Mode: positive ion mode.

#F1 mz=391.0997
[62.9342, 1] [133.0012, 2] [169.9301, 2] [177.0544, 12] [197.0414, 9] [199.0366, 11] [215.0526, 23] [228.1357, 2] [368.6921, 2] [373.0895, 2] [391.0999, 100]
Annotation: [M+Na]+ of C17H20O9; probably 3-O-Feruloylquinic acid, COc1cc(C=CC(=O)OC2CC(O)(C(=O)O)CC(O)C2O)ccc1O or a near isomer. RT = 160 s.
Chance of each structure for C17H20O9 [M+Na]+: 3-O-Feruloylquinic acid, COc1cc(C=CC(=O)OC2CC(O)(C(=O)O)CC(O)C2O)ccc1O: 0.30 | COc1ccc(C=CC(=O)OC2CC(O)(C(=O)O)CC(O)C2O)cc1O: 0.10 | COc1ccc(C=CC(=O)OC2C(O)CC(O)(C(=O)O)CC2O)cc1O: 0.09 | Methyl chlorogenate, COC(=O)C1(O)CC(O)C(O)C(OC(=O)C=Cc2ccc(O)c(O)c2)C1: 0.06 | 4-Feruloylquinic acid, COc1cc(C=CC(=O)OC2C(O)CC(O)(C(=O)O)CC2O)ccc1O: 0.04 | something else: 0.41

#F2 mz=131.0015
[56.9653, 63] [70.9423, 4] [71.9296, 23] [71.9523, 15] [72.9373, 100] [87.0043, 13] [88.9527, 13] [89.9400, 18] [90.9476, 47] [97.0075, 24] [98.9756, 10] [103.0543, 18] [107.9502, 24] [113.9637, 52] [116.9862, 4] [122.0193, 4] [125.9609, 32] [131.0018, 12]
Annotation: Likely inorganic or metal-containing ion. RT = 163 s

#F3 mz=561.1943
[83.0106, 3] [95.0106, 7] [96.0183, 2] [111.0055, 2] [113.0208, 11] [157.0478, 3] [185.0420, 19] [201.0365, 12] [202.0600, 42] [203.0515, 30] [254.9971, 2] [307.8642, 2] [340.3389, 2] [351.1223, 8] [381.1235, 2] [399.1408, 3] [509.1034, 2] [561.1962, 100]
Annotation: Tentatively COc1cc(C(OC2OC(CO)C(O)C(O)C2O)C(CO)Oc2ccc(C=CCO)cc2OC)ccc1O or a related isomer (C26H34O12, [M+Na]+). RT = 165 s.
Chance of each structure for C26H34O12 [M+Na]+: COc1cc(C(OC2OC(CO)C(O)C(O)C2O)C(CO)Oc2ccc(C=CCO)cc2OC)ccc1O: 0.23 | COc1ccc(C(OC2OC(CO)C(O)C(O)C2O)C(CO)Oc2ccc(C=CCO)cc2OC)cc1O: 0.10 | Citrusin A, COc1cc(C=CCO)ccc1OC(CO)C(O)c1ccc(OC2OC(CO)C(O)C(O)C2O)c(OC)c1: 0.06 | COc1cc(C(O)C(COC2OC(CO)C(O)C(O)C2O)Oc2ccc(C=CCO)cc2OC)ccc1O: 0.05 | something else: 0.56

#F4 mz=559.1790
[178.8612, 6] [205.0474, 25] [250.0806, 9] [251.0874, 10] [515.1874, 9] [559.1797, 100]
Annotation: Fragments: 515.1874 C25H32NaO10+, 205.0474 C9H10NaO4+. Ion formula probably C26H32NaO12+. RT = 178 s

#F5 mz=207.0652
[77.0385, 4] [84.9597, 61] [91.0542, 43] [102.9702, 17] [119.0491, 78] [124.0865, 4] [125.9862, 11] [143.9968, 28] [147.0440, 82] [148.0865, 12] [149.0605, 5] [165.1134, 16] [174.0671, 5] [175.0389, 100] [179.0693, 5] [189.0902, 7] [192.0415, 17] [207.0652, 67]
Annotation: Neutral losses: CH4O to 175.0389, C2H4O2 to 147.0440. [M+H-H2O]+ of C11H12O5, probably Sinapic acid, COc1cc(C=CC(=O)O)cc(OC)c1O. Likely class: Cinnamic acids and derivatives. RT = 204 s.
Chance of each structure for C11H12O5 [M+H-H2O]+: Sinapic acid, COc1cc(C=CC(=O)O)cc(OC)c1O: 0.84 | something else: 0.16

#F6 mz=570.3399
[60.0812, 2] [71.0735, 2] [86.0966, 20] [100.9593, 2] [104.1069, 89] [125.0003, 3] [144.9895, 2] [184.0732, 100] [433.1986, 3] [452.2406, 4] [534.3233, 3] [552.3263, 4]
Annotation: Peaks explained: 184.0732 C5H15NO4P+, 104.1069 C5H14NO+. A weak lead: LPC 18:1;O3, C26H52NO10P, [M+H]+. RT = 226 s

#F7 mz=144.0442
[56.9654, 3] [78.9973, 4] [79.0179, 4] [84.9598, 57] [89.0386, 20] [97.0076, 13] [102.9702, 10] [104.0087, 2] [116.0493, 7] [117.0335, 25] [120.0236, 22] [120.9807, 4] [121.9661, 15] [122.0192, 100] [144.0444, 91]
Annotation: Neutral losses: HCN to 117.0335. Ion formula probably C9H6NO+. Another ion of the same compound would help confirm this. Some main peaks are unassigned, so the spectrum may be mixed. RT = 229 s

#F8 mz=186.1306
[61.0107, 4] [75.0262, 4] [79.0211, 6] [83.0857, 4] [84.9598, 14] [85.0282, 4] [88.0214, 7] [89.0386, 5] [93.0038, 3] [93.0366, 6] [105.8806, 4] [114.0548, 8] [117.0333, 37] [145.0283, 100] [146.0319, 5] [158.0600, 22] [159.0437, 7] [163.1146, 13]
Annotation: Formula: undetermined. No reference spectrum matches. RT = 238 s

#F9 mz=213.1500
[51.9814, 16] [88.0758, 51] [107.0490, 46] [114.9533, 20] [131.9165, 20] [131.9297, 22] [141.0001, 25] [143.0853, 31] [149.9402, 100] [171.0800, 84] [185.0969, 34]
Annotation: Fragments with one fitting formula: 143.0853 C11H11+. Formula: undetermined. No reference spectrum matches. RT = 244 s

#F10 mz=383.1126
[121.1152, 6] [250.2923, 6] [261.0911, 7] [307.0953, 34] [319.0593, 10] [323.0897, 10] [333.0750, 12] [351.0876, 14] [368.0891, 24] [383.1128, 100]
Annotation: Neutral losses: CH4O to 351.0876. Ion C21H19O7+, likely [M+H]+ of C21H18O7; structure open. RT = 245 s

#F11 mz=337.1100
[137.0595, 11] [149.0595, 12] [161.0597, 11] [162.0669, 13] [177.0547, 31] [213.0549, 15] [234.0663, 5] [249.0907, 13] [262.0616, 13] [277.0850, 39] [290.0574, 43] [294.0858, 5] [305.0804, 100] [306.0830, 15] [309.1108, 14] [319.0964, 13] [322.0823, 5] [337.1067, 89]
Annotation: Reads as calcium adduct ion (CaC17H19N3O2+). RT = 251 s

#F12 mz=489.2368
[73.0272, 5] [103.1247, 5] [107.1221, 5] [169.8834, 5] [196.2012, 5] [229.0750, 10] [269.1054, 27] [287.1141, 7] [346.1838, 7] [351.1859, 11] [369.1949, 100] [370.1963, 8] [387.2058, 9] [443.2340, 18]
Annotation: Tentative formulas, best first: C21H37N4O7S+ (score 0.08, explains 81%). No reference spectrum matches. RT = 253 s

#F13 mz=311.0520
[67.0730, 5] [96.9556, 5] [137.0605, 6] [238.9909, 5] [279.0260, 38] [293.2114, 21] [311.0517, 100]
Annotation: Neutral losses: CH4O to 279.0260. Fragment formulas: 279.0260 C14H8NaO5+, 137.0605 C8H9O2+. Ion formula probably C15H12NaO6+. RT = 254 s

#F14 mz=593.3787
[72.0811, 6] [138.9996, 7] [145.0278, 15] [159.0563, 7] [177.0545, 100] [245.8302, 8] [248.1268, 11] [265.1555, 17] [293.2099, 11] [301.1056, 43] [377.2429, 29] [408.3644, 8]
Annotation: Main product ions: 377.2429 C21H33N2O4+, 265.1555 C14H21N2O3+, 177.0545 C10H9O3+. Ion C32H53N2O8+, likely [M+H]+ of C32H52N2O8; structure open. RT = 256 s

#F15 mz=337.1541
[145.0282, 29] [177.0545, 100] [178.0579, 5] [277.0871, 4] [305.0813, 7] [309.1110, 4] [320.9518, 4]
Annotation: [M+H]+ of C20H20N2O3, probably COc1cc(C=CC(=O)NCCc2c[nH]c3ccccc23)ccc1O. RT = 262 s.
Chance of each structure for C20H20N2O3 [M+H]+: COc1cc(C=CC(=O)NCCc2c[nH]c3ccccc23)ccc1O: 0.75 | something else: 0.25

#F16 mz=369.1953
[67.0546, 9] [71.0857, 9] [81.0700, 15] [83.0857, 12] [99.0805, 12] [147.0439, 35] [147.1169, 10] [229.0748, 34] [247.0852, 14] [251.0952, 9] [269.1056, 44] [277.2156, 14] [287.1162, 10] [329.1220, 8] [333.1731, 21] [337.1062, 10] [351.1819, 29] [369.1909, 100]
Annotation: Neutral losses: 2 H2O to 333.1731. Tentative formulas, best first: C17H29N4O3S+ (score 0.58, explains 85%); C16H35O5P2+ (score 0.41, explains 77%). The first would be C17H28N4O3S as [M+H]+. If C17H29N4O3S+: fragment formulas: 333.1731 C17H25N4OS+, 269.1056 C11H17N4O2S+, 247.0852 C8H15N4O3S+, 229.0748 C8H13N4O2S+, 147.0439 C9H7O2+, 81.0700 C6H9+. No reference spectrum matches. RT = 266 s

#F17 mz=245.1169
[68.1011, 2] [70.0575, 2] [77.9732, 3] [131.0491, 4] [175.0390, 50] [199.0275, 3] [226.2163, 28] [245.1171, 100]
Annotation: The ion is C15H17O3+. A better scan would help confirm this. RT = 267 s

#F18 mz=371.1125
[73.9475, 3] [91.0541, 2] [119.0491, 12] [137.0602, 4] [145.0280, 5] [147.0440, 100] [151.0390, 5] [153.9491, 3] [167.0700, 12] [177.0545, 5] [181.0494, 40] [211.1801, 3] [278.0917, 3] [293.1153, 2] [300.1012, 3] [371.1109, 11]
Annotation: Ion C20H19O7+, likely [M+H]+ of C20H18O7; structure open. RT = 271 s.
Chance of each structure for C20H18O7 [M+H]+: COc1cc(C=CC(=O)OC(=O)C=Cc2ccc(O)cc2)cc(OC)c1O: 0.09 | COc1cc(C=CC(=O)Oc2ccc(C=CC(=O)O)cc2)cc(OC)c1O (in silico): 0.05 | COc1cc(C=CC(=O)O)cc(OC)c1OC(=O)C=Cc1ccc(O)cc1 (in silico): 0.03 | something else: 0.83

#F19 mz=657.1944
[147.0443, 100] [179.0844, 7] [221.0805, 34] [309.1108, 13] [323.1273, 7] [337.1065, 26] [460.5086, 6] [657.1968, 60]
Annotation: Tentative formulas, best first: C36H33O12+ (score 0.15, explains 84%). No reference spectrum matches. RT = 276 s

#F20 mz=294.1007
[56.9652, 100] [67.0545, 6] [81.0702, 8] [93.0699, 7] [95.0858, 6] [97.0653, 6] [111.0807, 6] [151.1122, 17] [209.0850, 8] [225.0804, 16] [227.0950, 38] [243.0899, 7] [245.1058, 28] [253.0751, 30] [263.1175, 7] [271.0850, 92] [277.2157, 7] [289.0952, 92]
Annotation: Fragments with one fitting formula: 151.1122 C10H15O+, 111.0807 C7H11O+, 97.0653 C6H9O+, 95.0858 C7H11+, 93.0699 C7H9+, 81.0702 C6H9+, 67.0545 C5H7+. Formula: undetermined. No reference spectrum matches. RT = 279 s

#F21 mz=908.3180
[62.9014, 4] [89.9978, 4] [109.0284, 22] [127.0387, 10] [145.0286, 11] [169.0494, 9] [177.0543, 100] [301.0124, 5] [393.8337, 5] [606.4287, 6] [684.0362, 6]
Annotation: Ion C42H54NO21+, likely [M+NH4]+ of C42H50O21; structure open. RT = 289 s

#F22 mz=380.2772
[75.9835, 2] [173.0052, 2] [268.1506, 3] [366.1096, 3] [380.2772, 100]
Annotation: The ion is C20H39NNaO4+. Another ion of the same compound would help confirm this. RT = 297 s

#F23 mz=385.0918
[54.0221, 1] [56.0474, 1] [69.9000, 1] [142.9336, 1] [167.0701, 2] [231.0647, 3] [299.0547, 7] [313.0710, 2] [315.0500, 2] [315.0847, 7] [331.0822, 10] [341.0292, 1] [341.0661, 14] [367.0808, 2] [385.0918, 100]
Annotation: Neutral losses: H2O to 367.0808. Fragment formulas: 341.0661 C18H13O7+, 331.0822 C17H15O7+, 299.0547 C16H11O6+. Ion formula probably C20H17O8+. RT = 298 s.
Chance of each structure for C20H16O8 [M+H]+: COc1cc(O)c2c(=O)c3c(OC)cc4c(c3oc2c1OC)C1C=COC1O4: 0.10 | something else: 0.90

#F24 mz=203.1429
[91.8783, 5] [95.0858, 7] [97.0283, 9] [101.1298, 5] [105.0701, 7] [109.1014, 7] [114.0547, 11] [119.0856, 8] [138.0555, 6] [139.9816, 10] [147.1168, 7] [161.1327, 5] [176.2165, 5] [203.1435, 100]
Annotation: Neutral losses: C2H2O to 161.1327. The ion is C14H19O+. A better scan would help confirm this. RT = 301 s

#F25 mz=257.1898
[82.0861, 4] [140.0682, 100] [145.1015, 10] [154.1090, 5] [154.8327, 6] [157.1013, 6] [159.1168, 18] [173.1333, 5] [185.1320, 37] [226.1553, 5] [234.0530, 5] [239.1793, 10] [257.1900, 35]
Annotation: Neutral losses: H2O to 239.1793. Ion formula probably C18H25O+. RT = 303 s

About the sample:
Source given for the study: C57BL/6N
Mass spectrometer: Q Exactive
Preparation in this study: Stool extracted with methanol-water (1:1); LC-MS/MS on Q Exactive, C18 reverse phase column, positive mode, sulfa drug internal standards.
This injection: method: C18 reverse phase, positive mode, Q Exactive; extract: methanol-water (1:1); material: rodent bedding; latitude and longitude as deposited: 42.06 N, 87.67 W; time: necropsy
Dataset: ONR Primary - Stool
Keywords: sleep, GNPS, ONR, Stool, Metabolomics
